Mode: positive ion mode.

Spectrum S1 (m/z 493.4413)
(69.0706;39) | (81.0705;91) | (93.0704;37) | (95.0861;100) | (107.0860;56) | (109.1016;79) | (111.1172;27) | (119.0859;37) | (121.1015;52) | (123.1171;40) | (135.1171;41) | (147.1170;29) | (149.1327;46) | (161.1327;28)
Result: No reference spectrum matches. No confident formula. Low-mass fragments fit 161.1327 C12H17+, 149.1327 C11H17+, 147.1170 C11H15+, 123.1171 C9H15+, 119.0859 C9H11+, 111.1172 C8H15+, 109.1016 C8H13+, 107.0860 C8H11+, 95.0861 C7H11+, 93.0704 C7H9+. Retention 513 s.

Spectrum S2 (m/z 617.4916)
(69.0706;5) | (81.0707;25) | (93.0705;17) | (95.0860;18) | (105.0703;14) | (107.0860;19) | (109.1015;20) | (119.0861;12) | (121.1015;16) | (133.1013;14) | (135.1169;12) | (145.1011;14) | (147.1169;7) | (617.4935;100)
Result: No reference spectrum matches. No confident formula. Low-mass fragments fit 147.1169 C11H15+, 145.1011 C11H13+, 133.1013 C10H13+, 109.1015 C8H13+, 107.0860 C8H11+, 105.0703 C8H9+, 95.0860 C7H11+. Retention 509 s.

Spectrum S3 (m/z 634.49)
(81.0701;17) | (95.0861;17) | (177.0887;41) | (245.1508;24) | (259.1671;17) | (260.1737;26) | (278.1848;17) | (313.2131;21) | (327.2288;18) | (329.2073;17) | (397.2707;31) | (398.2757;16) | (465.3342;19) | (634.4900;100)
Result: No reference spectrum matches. No confident formula. Low-mass fragments fit 81.0701 C6H9+. Retention 513 s.

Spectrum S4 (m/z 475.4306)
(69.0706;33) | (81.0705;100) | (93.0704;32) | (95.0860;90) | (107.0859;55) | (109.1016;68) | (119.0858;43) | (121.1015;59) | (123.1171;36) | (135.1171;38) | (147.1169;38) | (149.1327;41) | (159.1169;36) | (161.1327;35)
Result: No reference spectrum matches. No confident formula. Low-mass fragments fit 161.1327 C12H17+, 159.1169 C12H15+, 149.1327 C11H17+, 147.1169 C11H15+, 123.1171 C9H15+, 119.0858 C9H11+, 109.1016 C8H13+, 107.0859 C8H11+, 95.0860 C7H11+, 93.0704 C7H9+. Retention 508 s.

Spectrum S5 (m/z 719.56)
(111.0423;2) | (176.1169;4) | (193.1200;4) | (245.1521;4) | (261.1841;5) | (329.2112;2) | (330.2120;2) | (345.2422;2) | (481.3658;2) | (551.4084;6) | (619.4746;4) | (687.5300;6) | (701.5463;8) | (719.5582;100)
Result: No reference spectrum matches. No confident formula. Retention 510 s.

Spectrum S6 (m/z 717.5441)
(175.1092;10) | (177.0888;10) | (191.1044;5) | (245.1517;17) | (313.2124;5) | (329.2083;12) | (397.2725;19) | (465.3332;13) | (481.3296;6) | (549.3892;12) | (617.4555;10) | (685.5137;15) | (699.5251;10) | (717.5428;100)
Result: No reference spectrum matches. No confident formula. Retention 508 s.

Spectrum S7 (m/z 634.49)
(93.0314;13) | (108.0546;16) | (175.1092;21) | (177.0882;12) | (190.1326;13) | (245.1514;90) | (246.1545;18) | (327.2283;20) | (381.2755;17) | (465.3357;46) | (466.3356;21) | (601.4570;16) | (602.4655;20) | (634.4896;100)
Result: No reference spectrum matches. No confident formula. Retention 510 s.

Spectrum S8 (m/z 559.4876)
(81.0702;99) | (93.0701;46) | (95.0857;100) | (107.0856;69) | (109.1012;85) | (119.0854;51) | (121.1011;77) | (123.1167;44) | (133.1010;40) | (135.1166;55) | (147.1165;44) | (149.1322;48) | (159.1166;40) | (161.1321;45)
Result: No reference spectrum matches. No confident formula. Low-mass fragments fit 159.1166 C12H15+, 149.1322 C11H17+, 133.1010 C10H13+, 123.1167 C9H15+, 119.0854 C9H11+, 109.1012 C8H13+, 107.0856 C8H11+, 95.0857 C7H11+, 93.0701 C7H9+, 81.0702 C6H9+. Retention 507 s.

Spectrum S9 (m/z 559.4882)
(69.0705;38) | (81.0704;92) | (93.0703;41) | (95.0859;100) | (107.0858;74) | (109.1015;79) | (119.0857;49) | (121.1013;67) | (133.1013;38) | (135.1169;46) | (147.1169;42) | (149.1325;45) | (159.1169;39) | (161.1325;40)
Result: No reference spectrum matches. No confident formula. Low-mass fragments fit 161.1325 C12H17+, 159.1169 C12H15+, 149.1325 C11H17+, 147.1169 C11H15+, 133.1013 C10H13+, 119.0857 C9H11+, 109.1015 C8H13+, 107.0858 C8H11+, 95.0859 C7H11+, 93.0703 C7H9+, 81.0704 C6H9+. Retention 510 s.

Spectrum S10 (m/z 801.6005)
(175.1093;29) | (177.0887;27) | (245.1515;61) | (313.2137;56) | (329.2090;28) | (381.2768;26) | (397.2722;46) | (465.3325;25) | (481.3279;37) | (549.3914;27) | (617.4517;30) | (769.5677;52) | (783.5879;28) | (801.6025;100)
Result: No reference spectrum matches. No confident formula. Retention 510 s.

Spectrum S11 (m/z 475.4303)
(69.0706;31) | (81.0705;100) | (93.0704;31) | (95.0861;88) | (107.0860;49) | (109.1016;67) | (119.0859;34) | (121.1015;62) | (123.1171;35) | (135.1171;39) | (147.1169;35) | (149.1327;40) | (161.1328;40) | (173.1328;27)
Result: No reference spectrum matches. No confident formula. Low-mass fragments fit 173.1328 C13H17+, 161.1328 C12H17+, 149.1327 C11H17+, 147.1169 C11H15+, 123.1171 C9H15+, 119.0859 C9H11+, 109.1016 C8H13+, 107.0860 C8H11+, 95.0861 C7H11+, 93.0704 C7H9+. Retention 512 s.

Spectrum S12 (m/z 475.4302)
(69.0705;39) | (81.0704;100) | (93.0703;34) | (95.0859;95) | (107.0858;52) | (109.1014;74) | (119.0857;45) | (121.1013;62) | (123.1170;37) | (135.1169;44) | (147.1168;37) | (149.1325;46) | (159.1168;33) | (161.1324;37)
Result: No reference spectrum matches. No confident formula. Low-mass fragments fit 161.1324 C12H17+, 159.1168 C12H15+, 149.1325 C11H17+, 147.1168 C11H15+, 123.1170 C9H15+, 119.0857 C9H11+, 109.1014 C8H13+, 107.0858 C8H11+, 95.0859 C7H11+, 93.0703 C7H9+, 81.0704 C6H9+. Retention 510 s.

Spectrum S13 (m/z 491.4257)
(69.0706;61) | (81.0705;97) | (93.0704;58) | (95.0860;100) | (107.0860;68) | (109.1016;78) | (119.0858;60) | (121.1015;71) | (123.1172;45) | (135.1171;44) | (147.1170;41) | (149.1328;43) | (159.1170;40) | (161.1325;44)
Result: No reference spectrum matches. No confident formula. Low-mass fragments fit 161.1325 C12H17+, 159.1170 C12H15+, 149.1328 C11H17+, 147.1170 C11H15+, 123.1172 C9H15+, 119.0858 C9H11+, 109.1016 C8H13+, 107.0860 C8H11+, 95.0860 C7H11+, 93.0704 C7H9+. Retention 508 s.

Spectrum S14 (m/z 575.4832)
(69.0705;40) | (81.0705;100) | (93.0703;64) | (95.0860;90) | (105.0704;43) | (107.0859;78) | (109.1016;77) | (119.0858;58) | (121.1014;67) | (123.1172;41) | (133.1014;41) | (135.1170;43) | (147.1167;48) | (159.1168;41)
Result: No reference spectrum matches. No confident formula. Low-mass fragments fit 159.1168 C12H15+, 147.1167 C11H15+, 133.1014 C10H13+, 123.1172 C9H15+, 119.0858 C9H11+, 109.1016 C8H13+, 107.0859 C8H11+, 105.0704 C8H9+, 95.0860 C7H11+, 93.0703 C7H9+. Retention 511 s.

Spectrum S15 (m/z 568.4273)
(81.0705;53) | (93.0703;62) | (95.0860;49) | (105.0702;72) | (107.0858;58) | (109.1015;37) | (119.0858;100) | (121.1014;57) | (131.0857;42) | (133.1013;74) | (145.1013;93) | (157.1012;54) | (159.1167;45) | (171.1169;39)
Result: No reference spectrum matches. No confident formula. Low-mass fragments fit 171.1169 C13H15+, 159.1167 C12H15+, 157.1012 C12H13+, 145.1013 C11H13+, 133.1013 C10H13+, 131.0857 C10H11+, 119.0858 C9H11+, 109.1015 C8H13+, 107.0858 C8H11+, 105.0702 C8H9+, 95.0860 C7H11+, 93.0703 C7H9+. Retention 510 s.

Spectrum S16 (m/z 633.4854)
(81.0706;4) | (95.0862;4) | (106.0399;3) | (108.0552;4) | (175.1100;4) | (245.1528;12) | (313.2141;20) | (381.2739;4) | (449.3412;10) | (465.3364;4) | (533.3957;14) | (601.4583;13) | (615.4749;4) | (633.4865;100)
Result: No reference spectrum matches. No confident formula. Low-mass fragments fit 106.0399 C5H4N3+. Retention 507 s.

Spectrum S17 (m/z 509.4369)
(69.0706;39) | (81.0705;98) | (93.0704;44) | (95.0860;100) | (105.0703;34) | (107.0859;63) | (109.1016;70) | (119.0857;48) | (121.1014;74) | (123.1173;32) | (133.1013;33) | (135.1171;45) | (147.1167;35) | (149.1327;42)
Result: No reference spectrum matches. No confident formula. Low-mass fragments fit 149.1327 C11H17+, 147.1167 C11H15+, 133.1013 C10H13+, 123.1173 C9H15+, 119.0857 C9H11+, 109.1016 C8H13+, 107.0859 C8H11+, 105.0703 C8H9+, 95.0860 C7H11+, 93.0704 C7H9+. Retention 512 s.

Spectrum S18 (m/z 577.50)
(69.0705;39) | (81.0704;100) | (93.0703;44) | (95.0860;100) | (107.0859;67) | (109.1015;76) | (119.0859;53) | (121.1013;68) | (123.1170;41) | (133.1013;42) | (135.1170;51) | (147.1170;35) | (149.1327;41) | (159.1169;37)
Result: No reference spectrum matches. No confident formula. Low-mass fragments fit 159.1169 C12H15+, 149.1327 C11H17+, 147.1170 C11H15+, 133.1013 C10H13+, 123.1170 C9H15+, 119.0859 C9H11+, 109.1015 C8H13+, 107.0859 C8H11+, 95.0860 C7H11+, 93.0703 C7H9+. Retention 511 s.

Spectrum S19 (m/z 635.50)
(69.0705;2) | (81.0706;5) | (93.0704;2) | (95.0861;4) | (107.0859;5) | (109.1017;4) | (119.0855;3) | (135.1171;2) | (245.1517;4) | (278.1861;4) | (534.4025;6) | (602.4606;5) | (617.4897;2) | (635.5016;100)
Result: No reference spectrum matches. No confident formula. Low-mass fragments fit 119.0855 C9H11+, 109.1017 C8H13+, 107.0859 C8H11+, 93.0704 C7H9+. Retention 508 s.

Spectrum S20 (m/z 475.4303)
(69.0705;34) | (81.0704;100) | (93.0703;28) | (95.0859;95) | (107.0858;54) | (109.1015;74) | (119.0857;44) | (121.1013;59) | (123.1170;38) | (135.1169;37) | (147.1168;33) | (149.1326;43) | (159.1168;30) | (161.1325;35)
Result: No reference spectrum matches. No confident formula. Low-mass fragments fit 161.1325 C12H17+, 159.1168 C12H15+, 149.1326 C11H17+, 147.1168 C11H15+, 123.1170 C9H15+, 119.0857 C9H11+, 109.1015 C8H13+, 107.0858 C8H11+, 95.0859 C7H11+, 93.0703 C7H9+, 81.0704 C6H9+. Retention 513 s.

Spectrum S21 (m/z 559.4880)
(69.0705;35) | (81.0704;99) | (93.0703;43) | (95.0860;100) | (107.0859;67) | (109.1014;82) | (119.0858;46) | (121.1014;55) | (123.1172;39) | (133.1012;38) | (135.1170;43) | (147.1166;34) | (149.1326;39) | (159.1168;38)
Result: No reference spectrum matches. No confident formula. Low-mass fragments fit 159.1168 C12H15+, 149.1326 C11H17+, 147.1166 C11H15+, 133.1012 C10H13+, 123.1172 C9H15+, 119.0858 C9H11+, 109.1014 C8H13+, 107.0859 C8H11+, 95.0860 C7H11+, 93.0703 C7H9+, 81.0704 C6H9+. Retention 514 s.

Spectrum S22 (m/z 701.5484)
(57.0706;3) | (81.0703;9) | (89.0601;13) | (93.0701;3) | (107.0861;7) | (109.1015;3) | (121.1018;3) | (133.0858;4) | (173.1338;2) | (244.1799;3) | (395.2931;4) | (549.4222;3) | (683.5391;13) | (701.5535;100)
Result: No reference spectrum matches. No confident formula. Low-mass fragments fit 133.0858 C6H13O3+, 109.1015 C8H13+, 107.0861 C8H11+, 93.0701 C7H9+, 89.0601 C4H9O2+, 81.0703 C6H9+. Commonly read as 133.0858 (polyethylene glycol unit), 89.0601 (polyethylene glycol unit), though other structures fit. Retention 511 s.

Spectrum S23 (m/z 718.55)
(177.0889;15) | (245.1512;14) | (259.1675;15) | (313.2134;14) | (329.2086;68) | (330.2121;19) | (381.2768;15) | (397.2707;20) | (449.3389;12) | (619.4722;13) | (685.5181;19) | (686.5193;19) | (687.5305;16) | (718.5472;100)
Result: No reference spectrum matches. No confident formula. Retention 513 s.

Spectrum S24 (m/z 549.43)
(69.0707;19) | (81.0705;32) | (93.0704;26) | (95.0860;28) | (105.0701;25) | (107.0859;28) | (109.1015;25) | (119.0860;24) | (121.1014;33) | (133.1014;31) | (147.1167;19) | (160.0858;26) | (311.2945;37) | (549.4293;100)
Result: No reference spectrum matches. No confident formula. Low-mass fragments fit 147.1167 C11H15+, 133.1014 C10H13+, 119.0860 C9H11+, 109.1015 C8H13+, 107.0859 C8H11+, 105.0701 C8H9+, 95.0860 C7H11+, 93.0704 C7H9+. Retention 508 s.

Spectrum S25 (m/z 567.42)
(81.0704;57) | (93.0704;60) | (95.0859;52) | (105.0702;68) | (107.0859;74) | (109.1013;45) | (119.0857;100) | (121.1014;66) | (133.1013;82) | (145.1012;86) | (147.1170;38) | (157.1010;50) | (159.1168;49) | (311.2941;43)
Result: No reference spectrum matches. No confident formula. Low-mass fragments fit 159.1168 C12H15+, 157.1010 C12H13+, 147.1170 C11H15+, 145.1012 C11H13+, 133.1013 C10H13+, 119.0857 C9H11+, 109.1013 C8H13+, 107.0859 C8H11+, 105.0702 C8H9+, 95.0859 C7H11+, 93.0704 C7H9+, 81.0704 C6H9+. Retention 511 s.

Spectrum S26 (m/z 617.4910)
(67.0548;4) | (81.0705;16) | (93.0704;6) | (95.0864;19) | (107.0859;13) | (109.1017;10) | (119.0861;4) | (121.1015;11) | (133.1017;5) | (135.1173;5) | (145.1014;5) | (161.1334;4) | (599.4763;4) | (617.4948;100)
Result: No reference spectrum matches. No confident formula. Low-mass fragments fit 145.1014 C11H13+, 133.1017 C10H13+, 119.0861 C9H11+, 109.1017 C8H13+, 107.0859 C8H11+, 93.0704 C7H9+. Retention 512 s.

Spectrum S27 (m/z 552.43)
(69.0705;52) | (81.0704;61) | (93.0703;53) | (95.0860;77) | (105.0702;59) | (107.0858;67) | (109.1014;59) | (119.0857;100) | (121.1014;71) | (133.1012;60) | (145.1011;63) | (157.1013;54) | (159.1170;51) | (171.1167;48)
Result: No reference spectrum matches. No confident formula. Low-mass fragments fit 171.1167 C13H15+, 159.1170 C12H15+, 157.1013 C12H13+, 145.1011 C11H13+, 133.1012 C10H13+, 119.0857 C9H11+, 109.1014 C8H13+, 107.0858 C8H11+, 105.0702 C8H9+, 95.0860 C7H11+, 93.0703 C7H9+, 81.0704 C6H9+. Retention 510 s.

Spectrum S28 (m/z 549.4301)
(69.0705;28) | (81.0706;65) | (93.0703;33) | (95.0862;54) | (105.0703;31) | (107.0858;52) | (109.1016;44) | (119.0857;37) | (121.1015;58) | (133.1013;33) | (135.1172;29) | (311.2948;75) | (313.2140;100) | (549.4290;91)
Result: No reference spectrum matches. No confident formula. Low-mass fragments fit 133.1013 C10H13+, 119.0857 C9H11+, 109.1016 C8H13+, 107.0858 C8H11+, 105.0703 C8H9+, 93.0703 C7H9+. Retention 512 s.

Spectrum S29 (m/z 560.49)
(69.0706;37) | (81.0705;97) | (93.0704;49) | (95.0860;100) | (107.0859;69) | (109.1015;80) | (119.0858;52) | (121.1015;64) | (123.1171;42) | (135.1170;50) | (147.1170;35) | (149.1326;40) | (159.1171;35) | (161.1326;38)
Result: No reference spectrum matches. No confident formula. Low-mass fragments fit 161.1326 C12H17+, 159.1171 C12H15+, 149.1326 C11H17+, 147.1170 C11H15+, 123.1171 C9H15+, 119.0858 C9H11+, 109.1015 C8H13+, 107.0859 C8H11+, 95.0860 C7H11+, 93.0704 C7H9+. Retention 509 s.

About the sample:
Organism: Euphorbiaceae
Mass spectrometer: Q-Exactive Plus
Preparation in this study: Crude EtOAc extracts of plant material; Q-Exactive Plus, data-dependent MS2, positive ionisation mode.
Setting: New Caledonia
Material: plant crude extract
Extract: ethyl acetate
Method: Q-Exactive Plus, ddMS2, positive mode
Study: New Caledonian Euphorbiaceae part1
